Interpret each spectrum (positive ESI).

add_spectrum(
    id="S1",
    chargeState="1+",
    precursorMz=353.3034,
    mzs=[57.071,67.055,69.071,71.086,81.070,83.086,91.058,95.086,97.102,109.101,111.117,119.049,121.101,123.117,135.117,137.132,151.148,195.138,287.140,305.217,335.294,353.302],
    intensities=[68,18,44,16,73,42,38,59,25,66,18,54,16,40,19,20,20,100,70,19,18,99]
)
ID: Low-mass fragments fit 151.148 C11H19+, 137.132 C10H17+, 135.117 C10H15+, 121.101 C9H13+, 111.117 C8H15+, 109.101 C8H13+, 97.102 C7H13+, 95.086 C7H11+, 83.086 C6H11+, 81.070 C6H9+, 71.086 C5H11+, 69.071 C5H9+, 67.055 C5H7+. The spectrum may be mixed. tR 10.4 min. Energy setting: 30.

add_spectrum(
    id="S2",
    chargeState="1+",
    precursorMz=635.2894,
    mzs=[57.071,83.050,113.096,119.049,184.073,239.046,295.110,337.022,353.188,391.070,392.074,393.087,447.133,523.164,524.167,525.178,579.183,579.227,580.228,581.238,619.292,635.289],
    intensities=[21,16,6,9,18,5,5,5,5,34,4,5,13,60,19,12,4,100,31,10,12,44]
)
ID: Precursor loses C4H8 to 579.227. Low-mass fragments fit 113.096 C7H13O+, 83.050 C5H7O+. Tentative formulas, best first: C40H40N2NaO4+ (score 0.25, explains 75%). tR 10.4 min. Energy setting: 30.

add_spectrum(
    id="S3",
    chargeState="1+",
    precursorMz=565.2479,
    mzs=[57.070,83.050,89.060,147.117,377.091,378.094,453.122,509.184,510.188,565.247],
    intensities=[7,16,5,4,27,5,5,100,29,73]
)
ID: Low-mass fragments fit 89.060 C4H9O2+, 83.050 C5H7O+, 57.070 C4H9+. tR 10.4 min. Energy setting: 30.

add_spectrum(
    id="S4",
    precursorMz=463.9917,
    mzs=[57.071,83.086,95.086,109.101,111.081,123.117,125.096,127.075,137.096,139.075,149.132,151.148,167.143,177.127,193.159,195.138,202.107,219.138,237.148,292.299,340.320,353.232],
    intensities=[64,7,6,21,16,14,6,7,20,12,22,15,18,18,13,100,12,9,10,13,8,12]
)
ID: Low-mass fragments fit 151.148 C11H19+, 149.132 C11H17+, 137.096 C9H13O+, 127.075 C7H11O2+, 125.096 C8H13O+, 111.081 C7H11O+, 109.101 C8H13+, 95.086 C7H11+, 83.086 C6H11+. The spectrum may be mixed. tR 10.4 min. Energy setting: 30.

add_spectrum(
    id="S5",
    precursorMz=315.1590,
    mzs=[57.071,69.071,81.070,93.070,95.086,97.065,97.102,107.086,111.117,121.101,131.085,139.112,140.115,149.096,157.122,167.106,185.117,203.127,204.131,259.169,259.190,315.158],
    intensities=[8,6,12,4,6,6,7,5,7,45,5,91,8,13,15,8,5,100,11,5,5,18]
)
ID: Tentative formulas, best first: C19H23O4+ (score 0.89, explains 82%). If C19H23O4+: fragments: 259.169 C17H23O2+, 185.117 C10H17O3+, 167.106 C10H15O2+, 157.122 C9H17O2+, 149.096 C10H13O+, 139.112 C9H15O+, 131.085 C10H11+, 121.101 C9H13+, 111.117 C8H15+, 107.086 C8H11+, 97.102 C7H13+, 97.065 C6H9O+, 95.086 C7H11+, 93.070 C7H9+, 81.070 C6H9+, 69.071 C5H9+, 57.071 C4H9+. The spectrum may be mixed. tR 10.4 min. Energy setting: 30.

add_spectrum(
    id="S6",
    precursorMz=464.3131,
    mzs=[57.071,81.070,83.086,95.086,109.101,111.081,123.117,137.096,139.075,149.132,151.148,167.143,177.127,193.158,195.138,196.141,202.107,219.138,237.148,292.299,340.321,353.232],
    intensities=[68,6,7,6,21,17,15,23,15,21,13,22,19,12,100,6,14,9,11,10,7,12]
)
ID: Low-mass fragments fit 151.148 C11H19+, 149.132 C11H17+, 111.081 C7H11O+, 109.101 C8H13+, 95.086 C7H11+, 83.086 C6H11+, 81.070 C6H9+. The spectrum may be mixed. tR 10.4 min. Energy setting: 30.

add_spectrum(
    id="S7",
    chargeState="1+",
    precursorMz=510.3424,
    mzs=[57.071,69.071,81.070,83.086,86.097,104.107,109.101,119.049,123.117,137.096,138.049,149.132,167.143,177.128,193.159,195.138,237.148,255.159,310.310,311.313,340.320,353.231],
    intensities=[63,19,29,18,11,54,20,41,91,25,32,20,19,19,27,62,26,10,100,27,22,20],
    label=["C4H9+","C5H9+","C6H9+","C6H11+","C5H12N+","C5H14NO+","C8H13+","C8H7O+","","C9H13O+","","C11H17+","C11H19O+","C12H17O+","C13H21O+","C12H19O2+","C14H21O3+","","C20H40NO+","","",""]
)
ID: Tentative composition C28H48NO7+. Estimated probability 0.82. tR 10.5 min. Energy setting: 30.

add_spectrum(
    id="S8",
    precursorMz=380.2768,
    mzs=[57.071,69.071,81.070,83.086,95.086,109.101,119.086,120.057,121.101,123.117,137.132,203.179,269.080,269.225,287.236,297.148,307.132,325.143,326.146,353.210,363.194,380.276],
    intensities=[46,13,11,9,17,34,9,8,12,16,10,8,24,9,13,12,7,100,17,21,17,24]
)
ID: Low-mass fragments fit 137.132 C10H17+, 121.101 C9H13+, 119.086 C9H11+, 109.101 C8H13+, 95.086 C7H11+, 83.086 C6H11+, 81.070 C6H9+, 69.071 C5H9+. tR 10.5 min. Energy setting: 30.

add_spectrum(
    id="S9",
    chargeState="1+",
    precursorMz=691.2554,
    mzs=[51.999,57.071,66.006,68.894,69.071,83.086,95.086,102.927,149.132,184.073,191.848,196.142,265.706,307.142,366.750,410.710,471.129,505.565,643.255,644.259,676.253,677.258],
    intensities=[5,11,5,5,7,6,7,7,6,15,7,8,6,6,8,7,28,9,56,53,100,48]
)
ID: Precursor loses CH4S to 643.255. Low-mass fragments fit 83.086 C6H11+, 69.071 C5H9+. tR 10.5 min. Energy setting: 30.

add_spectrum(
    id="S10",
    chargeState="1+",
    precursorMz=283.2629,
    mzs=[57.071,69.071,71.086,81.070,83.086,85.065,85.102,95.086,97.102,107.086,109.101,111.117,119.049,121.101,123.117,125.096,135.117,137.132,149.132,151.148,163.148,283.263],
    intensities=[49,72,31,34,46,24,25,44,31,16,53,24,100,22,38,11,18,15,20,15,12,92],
    label=["C4H9+","C5H9+","C5H11+","C6H9+","C6H11+","C5H9O+ (loss of C13H26O)","C6H13+ (loss of C12H22O2)","C7H11+ (loss of C11H24O2)","C7H13+ (loss of C11H22O2)","C8H11+ (loss of C10H24O2)","C8H13+ (loss of C10H22O2)","C8H15+ (loss of C10H20O2)","","C9H13+ (loss of C9H22O2)","","C8H13O+ (loss of C10H22O)","C10H15+ (loss of C8H20O2)","C10H17+ (loss of C8H18O2)","C11H17+ (loss of C7H18O2)","C11H19+ (loss of C7H16O2)","","C18H35O2+ precursor"]
)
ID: Ion formula C18H35O2+; adduct and structure open. Estimated probability 1.00. tR 10.5 min. Energy setting: 30.

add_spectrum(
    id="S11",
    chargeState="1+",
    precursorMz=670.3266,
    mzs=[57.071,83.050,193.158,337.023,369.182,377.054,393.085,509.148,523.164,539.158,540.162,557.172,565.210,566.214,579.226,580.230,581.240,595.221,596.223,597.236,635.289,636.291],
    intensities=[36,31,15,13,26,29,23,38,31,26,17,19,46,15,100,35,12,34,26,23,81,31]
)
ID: Low-mass fragments fit 83.050 C5H7O+. tR 10.5 min. Energy setting: 30.

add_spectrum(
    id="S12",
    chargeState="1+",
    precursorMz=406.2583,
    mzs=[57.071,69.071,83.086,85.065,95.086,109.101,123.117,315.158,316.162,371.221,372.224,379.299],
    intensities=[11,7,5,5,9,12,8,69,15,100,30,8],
    label=["C4H9+","C5H9+","C6H11+","C5H9O+","C7H11+","C8H13+","","","","C23H31O4+ (loss of H2O + NH3)","",""]
)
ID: Tentative composition C23H36NO5+. Estimated probability 0.83. tR 10.5 min. Energy setting: 30.

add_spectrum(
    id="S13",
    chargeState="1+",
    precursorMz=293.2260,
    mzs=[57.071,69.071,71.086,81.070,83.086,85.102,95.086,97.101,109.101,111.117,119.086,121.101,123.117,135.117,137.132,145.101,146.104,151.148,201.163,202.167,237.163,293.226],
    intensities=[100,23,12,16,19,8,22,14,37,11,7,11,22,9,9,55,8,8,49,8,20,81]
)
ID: Precursor loses C4H8 to 237.163. Low-mass fragments fit 145.101 C11H13+, 137.132 C10H17+, 135.117 C10H15+, 121.101 C9H13+, 119.086 C9H11+, 111.117 C8H15+, 109.101 C8H13+, 97.101 C7H13+, 95.086 C7H11+, 85.102 C6H13+, 83.086 C6H11+, 81.070 C6H9+, 71.086 C5H11+, 69.071 C5H9+. tR 10.5 min. Energy setting: 30.

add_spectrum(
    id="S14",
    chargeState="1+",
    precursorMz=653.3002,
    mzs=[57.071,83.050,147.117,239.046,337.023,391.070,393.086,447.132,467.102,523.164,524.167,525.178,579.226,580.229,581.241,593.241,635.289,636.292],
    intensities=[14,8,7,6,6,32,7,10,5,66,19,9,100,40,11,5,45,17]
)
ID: Low-mass fragments fit 147.117 C11H15+, 83.050 C5H7O+. tR 10.5 min. Energy setting: 30.

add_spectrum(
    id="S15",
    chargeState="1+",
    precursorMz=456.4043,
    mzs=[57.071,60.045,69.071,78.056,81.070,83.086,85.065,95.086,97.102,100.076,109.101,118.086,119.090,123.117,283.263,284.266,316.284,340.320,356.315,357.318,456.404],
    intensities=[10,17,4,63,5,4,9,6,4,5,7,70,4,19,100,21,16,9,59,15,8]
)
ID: Ion formula C27H54NO4+; adduct and structure open. tR 10.5 min. Energy setting: 30.

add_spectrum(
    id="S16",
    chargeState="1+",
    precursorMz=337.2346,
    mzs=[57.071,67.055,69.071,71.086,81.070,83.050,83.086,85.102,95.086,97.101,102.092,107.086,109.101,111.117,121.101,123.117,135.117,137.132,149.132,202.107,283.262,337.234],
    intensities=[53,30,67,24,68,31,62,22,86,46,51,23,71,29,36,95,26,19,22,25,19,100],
    label=["C4H9+ (piece *CCCC)","C5H7+","C5H9+","C5H11+","C6H9+","C5H7O+","C6H11+","C6H13+","C7H11+","C7H13+","","C8H11+","C8H13+","C8H15+","C9H13+","","C10H15+","C10H17+","C11H17+ (loss of C7H17NaO4)","","","C18H34NaO4+ precursor"]
)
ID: Likely Dibutyl sebacate, CCCCOC(=O)CCCCCCCCC(=O)OCCCC (C18H34O4, [M+Na]+). Likely class: Fatty Acyls. This ion alone may not settle the call. Estimated probability 0.83. tR 10.5 min. Energy setting: 30.

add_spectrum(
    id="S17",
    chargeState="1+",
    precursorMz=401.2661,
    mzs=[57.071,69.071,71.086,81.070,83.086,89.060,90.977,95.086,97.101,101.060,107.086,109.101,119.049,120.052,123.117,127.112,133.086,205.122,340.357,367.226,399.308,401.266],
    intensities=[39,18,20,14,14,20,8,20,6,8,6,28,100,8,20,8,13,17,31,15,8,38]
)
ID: Low-mass fragments fit 127.112 C8H15O+, 109.101 C8H13+, 107.086 C8H11+, 101.060 C5H9O2+, 97.101 C7H13+, 95.086 C7H11+, 89.060 C4H9O2+, 83.086 C6H11+, 81.070 C6H9+, 71.086 C5H11+, 69.071 C5H9+. Commonly read as 89.060 (polyethylene glycol unit), though other structures fit. tR 10.5 min. Energy setting: 30.

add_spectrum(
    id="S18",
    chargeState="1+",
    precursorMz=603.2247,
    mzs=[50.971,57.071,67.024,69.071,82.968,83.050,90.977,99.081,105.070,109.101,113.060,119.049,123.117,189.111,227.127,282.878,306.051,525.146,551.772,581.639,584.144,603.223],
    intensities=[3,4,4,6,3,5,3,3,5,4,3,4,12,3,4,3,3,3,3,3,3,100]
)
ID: Low-mass fragments fit 113.060 C6H9O2+, 109.101 C8H13+, 105.070 C8H9+, 99.081 C6H11O+, 83.050 C5H7O+, 69.071 C5H9+, 57.071 C4H9+. Tentative formulas, best first: C19H41N4NaO14P+ (score 0.15, explains 73%). tR 10.5 min. Energy setting: 30.

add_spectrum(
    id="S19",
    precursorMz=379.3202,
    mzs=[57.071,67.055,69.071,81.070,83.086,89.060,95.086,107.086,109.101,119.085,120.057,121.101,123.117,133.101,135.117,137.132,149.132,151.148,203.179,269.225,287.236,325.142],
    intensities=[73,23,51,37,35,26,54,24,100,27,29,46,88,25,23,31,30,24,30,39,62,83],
    label=["C4H9+","C5H7+","C5H9+","C6H9+","C6H11+","","C7H11+","C8H11+","C8H13+","C9H11+","C8H8O+•","C9H13+","","C10H13+","C10H15+","C10H17+","C11H17+","C11H19+","C15H23+ (loss of C9H20O3)","","",""]
)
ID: Tentative composition C24H43O3+. Estimated probability 0.59. The spectrum may be mixed. tR 10.5 min. Energy setting: 30.

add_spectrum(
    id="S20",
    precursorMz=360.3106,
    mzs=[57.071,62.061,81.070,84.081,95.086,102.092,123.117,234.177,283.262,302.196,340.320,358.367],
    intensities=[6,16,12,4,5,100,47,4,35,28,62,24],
    label=["C4H9+","","C6H9+","","C7H11+","","","","","","",""]
)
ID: Tentative composition C20H42NO4+. Estimated probability 0.51. tR 10.5 min. Energy setting: 30.

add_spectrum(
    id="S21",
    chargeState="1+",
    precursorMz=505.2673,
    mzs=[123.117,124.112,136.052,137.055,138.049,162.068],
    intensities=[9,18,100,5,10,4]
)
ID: Low-mass fragments fit 124.112 C8H14N+. Tentative formulas, best first: C23H42N2O8P+ (score 0.51, explains 80%). The first would be C23H41N2O8P as [M+H]+. tR 10.6 min. Energy setting: 30.

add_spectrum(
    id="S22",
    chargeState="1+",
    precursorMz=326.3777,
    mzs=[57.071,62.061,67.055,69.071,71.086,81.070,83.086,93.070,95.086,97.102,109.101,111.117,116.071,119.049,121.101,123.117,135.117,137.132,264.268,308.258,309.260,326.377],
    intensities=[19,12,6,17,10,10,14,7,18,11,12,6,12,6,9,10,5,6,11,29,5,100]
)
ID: Tentative composition C22H48N+. The call may need more than this one scan. The spectrum may be mixed. tR 10.6 min. Energy setting: 30.

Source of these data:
Species: Cricetulus griseus
MS platform: Thermo Q Exactive Orbitrap
Sample: material: Golgi membrane from CHO cells; extract: acidified chloroform/methanol (1:2); Golgi membrane sample; chromatography: Reversed phase; ACQUITY BEH C8 column (2.1 × 100 mm, 1.7 µm)
Dataset: Analysis of short chain phosphatidylcholine (PC) on the Golgi membrane
